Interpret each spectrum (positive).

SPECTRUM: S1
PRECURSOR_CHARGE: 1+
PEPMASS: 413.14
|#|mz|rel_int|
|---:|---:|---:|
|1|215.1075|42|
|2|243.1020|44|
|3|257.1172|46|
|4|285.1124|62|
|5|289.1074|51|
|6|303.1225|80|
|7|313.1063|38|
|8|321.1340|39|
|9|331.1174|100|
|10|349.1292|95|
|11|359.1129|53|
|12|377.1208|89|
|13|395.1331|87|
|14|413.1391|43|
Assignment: Probably not a sample metabolite as such: calcium adduct ion, CaC14H31NO8S+. This scan alone may not settle the call. Eluted at 235 s.

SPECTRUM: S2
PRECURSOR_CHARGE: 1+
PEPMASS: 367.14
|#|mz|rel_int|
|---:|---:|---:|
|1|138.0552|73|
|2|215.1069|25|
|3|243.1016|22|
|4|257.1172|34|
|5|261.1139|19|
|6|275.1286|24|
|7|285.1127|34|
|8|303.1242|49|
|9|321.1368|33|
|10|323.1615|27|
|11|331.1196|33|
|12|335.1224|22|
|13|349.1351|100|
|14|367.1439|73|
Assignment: Fragments with one fitting formula: 138.0552 C7H8NO2+. Eluted at 232 s.

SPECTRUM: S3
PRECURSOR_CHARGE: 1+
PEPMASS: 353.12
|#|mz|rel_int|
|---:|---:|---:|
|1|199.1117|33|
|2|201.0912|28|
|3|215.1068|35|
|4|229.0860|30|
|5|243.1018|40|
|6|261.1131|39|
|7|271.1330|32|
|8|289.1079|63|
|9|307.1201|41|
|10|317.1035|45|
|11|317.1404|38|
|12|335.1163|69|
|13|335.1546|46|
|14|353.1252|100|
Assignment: Probably not a sample metabolite as such: calcium adduct ion, CaC15H25N2O3S+. Eluted at 234 s.

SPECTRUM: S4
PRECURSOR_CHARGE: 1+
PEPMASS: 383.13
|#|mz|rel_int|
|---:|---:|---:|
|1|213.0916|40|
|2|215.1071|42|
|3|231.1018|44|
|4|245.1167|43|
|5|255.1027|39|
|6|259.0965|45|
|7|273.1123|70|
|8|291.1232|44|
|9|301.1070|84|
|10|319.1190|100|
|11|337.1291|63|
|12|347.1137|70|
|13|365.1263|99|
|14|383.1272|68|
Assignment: Probably not a sample metabolite as such: calcium adduct ion, CaC18H28O4Cl+. Eluted at 231 s.

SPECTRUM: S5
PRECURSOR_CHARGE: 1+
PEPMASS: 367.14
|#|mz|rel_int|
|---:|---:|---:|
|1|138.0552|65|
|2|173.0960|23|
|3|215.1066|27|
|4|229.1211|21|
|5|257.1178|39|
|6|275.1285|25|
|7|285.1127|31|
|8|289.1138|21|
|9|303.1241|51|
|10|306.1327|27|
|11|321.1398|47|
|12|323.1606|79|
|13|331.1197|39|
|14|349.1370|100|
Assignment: Fragments with one fitting formula: 138.0552 C7H8NO2+. Eluted at 226 s.

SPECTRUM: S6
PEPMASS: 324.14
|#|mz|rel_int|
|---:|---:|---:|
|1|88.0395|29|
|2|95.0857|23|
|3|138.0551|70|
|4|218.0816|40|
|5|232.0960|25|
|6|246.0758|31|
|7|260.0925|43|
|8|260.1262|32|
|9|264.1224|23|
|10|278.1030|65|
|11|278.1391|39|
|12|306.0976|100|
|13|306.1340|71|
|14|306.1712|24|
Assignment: Fragments with one fitting formula: 138.0551 C7H8NO2+, 95.0857 C7H11+, 88.0395 C3H6NO2+. Eluted at 225 s.

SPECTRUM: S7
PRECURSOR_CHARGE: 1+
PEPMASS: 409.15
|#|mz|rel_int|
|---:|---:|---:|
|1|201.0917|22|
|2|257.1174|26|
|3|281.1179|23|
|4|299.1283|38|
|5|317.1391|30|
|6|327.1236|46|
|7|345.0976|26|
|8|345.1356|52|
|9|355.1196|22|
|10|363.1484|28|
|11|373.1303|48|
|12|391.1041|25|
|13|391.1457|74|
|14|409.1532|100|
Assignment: Not annotated. Eluted at 231 s.

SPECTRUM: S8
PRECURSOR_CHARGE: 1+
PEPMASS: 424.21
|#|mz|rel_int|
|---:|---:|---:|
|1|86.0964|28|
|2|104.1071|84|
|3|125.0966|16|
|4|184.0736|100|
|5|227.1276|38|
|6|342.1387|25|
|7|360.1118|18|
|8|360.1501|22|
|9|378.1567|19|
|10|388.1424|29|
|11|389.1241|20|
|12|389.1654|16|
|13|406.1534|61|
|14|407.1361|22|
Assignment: Fragments with one fitting formula: 125.0966 C8H13O+, 104.1071 C5H14NO+, 86.0964 C5H12N+. Commonly read as 104.1071 (choline), though other structures fit. Eluted at 242 s.

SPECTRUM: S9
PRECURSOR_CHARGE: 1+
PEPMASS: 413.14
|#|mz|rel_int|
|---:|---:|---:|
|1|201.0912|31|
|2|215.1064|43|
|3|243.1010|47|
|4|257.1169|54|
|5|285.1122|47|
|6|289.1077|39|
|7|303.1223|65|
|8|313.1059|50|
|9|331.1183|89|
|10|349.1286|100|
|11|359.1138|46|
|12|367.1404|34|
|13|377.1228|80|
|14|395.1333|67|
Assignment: Probably not a sample metabolite as such: calcium adduct ion, CaC14H31NO8S+. This scan alone may not settle the call. Eluted at 228 s.

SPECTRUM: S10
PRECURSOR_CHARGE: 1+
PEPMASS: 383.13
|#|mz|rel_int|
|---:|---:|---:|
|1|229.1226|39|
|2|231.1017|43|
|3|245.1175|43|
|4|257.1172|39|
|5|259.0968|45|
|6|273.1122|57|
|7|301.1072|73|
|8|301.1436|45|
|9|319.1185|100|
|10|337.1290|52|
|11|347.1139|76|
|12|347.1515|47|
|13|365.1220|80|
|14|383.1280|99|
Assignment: Probably not a sample metabolite as such: calcium adduct ion, CaC18H28O4Cl+. Eluted at 246 s.

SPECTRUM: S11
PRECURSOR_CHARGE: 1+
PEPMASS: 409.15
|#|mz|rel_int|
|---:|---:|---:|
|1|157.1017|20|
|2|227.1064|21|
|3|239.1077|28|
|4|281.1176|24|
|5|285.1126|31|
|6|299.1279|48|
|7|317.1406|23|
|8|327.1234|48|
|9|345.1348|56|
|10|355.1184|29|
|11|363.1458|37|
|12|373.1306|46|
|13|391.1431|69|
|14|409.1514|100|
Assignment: Fragments with one fitting formula: 157.1017 C12H13+. Eluted at 243 s.

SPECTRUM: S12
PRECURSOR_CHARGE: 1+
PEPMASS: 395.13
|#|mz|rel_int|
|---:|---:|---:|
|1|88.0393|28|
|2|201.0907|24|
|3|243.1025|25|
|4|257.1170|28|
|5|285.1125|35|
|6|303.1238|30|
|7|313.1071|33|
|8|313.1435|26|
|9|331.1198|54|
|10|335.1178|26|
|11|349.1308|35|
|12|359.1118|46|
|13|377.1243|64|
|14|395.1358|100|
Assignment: Fragments with one fitting formula: 88.0393 C3H6NO2+. Eluted at 226 s.

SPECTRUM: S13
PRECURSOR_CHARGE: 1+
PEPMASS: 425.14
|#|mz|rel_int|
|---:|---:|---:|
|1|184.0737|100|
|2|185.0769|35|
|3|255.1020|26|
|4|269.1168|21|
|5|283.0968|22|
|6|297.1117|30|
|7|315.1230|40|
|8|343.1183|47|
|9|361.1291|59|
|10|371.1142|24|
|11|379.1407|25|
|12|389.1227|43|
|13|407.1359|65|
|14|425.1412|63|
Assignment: Probably not a sample metabolite as such: calcium adduct ion, CaC15H31NO8S+. This scan alone may not settle the call. Eluted at 228 s.

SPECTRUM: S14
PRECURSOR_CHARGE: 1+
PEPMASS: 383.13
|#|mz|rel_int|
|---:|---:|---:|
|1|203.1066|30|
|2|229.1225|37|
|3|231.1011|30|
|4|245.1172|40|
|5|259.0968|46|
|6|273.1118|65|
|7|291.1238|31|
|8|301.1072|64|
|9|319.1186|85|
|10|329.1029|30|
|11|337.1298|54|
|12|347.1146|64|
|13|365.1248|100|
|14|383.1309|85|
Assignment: Probably not a sample metabolite as such: calcium adduct ion, CaC18H28O4Cl+. Eluted at 225 s.

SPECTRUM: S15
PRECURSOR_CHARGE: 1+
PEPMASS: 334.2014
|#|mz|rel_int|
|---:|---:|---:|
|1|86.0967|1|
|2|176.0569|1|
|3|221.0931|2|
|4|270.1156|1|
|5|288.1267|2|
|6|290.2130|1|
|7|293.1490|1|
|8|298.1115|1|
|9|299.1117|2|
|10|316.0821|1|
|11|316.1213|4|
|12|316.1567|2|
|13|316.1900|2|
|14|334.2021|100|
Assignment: Fragments with one fitting formula: 86.0967 C5H12N+. Commonly read as 86.0967 (leucine or isoleucine immonium), though other structures fit. Eluted at 226 s.

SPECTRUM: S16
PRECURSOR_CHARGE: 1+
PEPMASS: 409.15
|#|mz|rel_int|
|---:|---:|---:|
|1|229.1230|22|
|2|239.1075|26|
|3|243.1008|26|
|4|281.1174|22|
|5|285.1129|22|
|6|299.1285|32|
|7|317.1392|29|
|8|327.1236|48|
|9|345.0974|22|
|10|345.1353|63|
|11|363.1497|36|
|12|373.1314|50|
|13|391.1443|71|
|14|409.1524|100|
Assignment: Unknown. Eluted at 237 s.

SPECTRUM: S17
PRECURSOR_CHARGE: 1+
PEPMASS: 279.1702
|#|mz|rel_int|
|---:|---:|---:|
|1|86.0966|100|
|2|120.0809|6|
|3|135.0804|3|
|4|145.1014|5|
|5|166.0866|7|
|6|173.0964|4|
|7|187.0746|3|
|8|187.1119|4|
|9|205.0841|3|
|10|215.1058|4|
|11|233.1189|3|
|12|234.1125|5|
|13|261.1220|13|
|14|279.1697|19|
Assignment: Fragments with one fitting formula: 166.0866 C9H12NO2+, 120.0809 C8H10N+, 86.0966 C5H12N+. Commonly read as 86.0966 (leucine or isoleucine immonium), though other structures fit. Eluted at 241 s.

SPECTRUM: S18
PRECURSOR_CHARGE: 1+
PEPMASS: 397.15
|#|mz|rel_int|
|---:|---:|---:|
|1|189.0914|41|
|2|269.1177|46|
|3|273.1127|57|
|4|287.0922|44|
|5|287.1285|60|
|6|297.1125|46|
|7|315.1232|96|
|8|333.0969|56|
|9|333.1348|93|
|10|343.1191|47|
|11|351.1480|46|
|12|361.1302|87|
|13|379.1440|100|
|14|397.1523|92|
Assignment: Unassigned. Eluted at 232 s.

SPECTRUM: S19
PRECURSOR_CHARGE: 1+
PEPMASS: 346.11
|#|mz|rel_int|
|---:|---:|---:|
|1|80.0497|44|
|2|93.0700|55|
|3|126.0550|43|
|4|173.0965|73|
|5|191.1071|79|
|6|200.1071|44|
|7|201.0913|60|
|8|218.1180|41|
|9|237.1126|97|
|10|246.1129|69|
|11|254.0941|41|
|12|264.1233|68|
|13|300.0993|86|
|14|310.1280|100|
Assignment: Probably not a sample metabolite as such: calcium adduct ion, CaC14H25NO4Cl+. Eluted at 226 s.

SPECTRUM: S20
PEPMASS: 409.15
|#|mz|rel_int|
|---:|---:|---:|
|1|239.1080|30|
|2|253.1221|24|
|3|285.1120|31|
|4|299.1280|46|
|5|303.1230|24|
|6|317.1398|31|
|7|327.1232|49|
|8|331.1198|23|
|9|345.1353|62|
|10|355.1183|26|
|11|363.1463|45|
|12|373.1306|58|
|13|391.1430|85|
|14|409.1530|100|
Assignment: Unassigned. Eluted at 245 s.

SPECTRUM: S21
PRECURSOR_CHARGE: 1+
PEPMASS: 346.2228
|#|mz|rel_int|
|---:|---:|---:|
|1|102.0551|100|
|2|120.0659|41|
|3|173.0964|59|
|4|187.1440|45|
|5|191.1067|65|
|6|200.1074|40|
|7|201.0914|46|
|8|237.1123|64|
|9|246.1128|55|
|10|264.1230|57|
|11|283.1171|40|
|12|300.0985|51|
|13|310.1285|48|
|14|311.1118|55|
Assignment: Fragments with one fitting formula: 120.0659 C4H10NO3+, 102.0551 C4H8NO2+. Eluted at 247 s.

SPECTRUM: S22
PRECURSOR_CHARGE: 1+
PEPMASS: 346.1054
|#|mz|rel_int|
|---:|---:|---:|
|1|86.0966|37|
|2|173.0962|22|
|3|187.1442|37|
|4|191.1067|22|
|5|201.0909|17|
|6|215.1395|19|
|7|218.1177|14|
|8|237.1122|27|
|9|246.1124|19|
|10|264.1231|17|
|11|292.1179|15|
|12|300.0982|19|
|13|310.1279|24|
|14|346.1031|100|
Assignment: Fragments with one fitting formula: 86.0966 C5H12N+. Commonly read as 86.0966 (leucine or isoleucine immonium), though other structures fit. Eluted at 249 s.

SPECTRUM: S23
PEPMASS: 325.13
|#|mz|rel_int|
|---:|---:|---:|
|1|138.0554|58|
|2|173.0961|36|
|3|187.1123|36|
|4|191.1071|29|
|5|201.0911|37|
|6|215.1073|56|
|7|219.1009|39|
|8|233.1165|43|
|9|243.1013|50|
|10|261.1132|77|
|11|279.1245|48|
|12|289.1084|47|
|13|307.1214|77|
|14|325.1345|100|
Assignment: Fragments with one fitting formula: 138.0554 C7H8NO2+. Eluted at 237 s.

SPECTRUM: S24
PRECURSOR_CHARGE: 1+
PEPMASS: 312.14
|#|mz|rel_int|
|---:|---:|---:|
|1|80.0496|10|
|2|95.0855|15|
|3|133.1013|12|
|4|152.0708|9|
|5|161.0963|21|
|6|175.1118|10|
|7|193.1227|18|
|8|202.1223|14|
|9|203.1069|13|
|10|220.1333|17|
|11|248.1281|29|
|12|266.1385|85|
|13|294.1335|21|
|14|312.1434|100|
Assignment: Fragments with one fitting formula: 95.0855 C7H11+, 80.0496 C5H6N+. Eluted at 249 s.

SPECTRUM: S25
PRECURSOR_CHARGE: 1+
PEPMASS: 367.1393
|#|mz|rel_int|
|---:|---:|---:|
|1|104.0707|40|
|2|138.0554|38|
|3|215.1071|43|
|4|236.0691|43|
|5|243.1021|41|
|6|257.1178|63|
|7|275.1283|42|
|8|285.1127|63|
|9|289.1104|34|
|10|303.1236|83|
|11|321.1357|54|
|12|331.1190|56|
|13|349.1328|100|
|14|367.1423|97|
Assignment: Fragments with one fitting formula: 138.0554 C7H8NO2+, 104.0707 C4H10NO2+. Eluted at 238 s.

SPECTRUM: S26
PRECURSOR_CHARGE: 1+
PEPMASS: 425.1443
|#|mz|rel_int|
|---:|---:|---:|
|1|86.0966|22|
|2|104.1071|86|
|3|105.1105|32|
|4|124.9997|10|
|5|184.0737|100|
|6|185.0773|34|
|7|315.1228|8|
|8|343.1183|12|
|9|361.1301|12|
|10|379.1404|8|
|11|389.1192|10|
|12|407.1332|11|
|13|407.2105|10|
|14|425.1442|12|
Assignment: Fragments with one fitting formula: 104.1071 C5H14NO+, 86.0966 C5H12N+. Commonly read as 104.1071 (choline), though other structures fit. Eluted at 247 s.

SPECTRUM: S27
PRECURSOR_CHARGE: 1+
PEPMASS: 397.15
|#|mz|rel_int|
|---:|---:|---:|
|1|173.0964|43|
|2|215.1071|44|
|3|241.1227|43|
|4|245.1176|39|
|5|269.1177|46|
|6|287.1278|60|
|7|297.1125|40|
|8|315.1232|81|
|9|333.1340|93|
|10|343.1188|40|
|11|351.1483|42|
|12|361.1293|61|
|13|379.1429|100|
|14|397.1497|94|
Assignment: No confident match or formula. Eluted at 244 s.

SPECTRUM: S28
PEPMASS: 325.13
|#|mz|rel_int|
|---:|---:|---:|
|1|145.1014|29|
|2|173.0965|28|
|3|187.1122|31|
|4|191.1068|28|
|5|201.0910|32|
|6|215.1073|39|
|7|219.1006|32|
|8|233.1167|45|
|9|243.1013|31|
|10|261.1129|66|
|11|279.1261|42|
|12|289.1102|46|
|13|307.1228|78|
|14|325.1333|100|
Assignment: Unknown. Eluted at 231 s.

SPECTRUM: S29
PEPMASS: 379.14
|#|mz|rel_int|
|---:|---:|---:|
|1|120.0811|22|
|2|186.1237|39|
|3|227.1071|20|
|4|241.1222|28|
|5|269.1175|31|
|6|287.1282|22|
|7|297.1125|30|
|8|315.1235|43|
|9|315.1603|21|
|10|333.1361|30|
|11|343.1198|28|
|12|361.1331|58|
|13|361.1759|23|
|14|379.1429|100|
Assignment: Fragments with one fitting formula: 120.0811 C8H10N+. Commonly read as 120.0811 (phenylalanine immonium), though other structures fit. Eluted at 233 s.

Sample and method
Source given for the study: environmental samples
Acquired on: Q Exactive
Sample metadata: method: C18 reverse phase, positive ESI, Q Exactive; material: seawater dissolved organic matter; latitude and longitude as deposited: 34.85 N, 121.44 W; extract: PPL solid-phase extraction, methanol elution
Dataset: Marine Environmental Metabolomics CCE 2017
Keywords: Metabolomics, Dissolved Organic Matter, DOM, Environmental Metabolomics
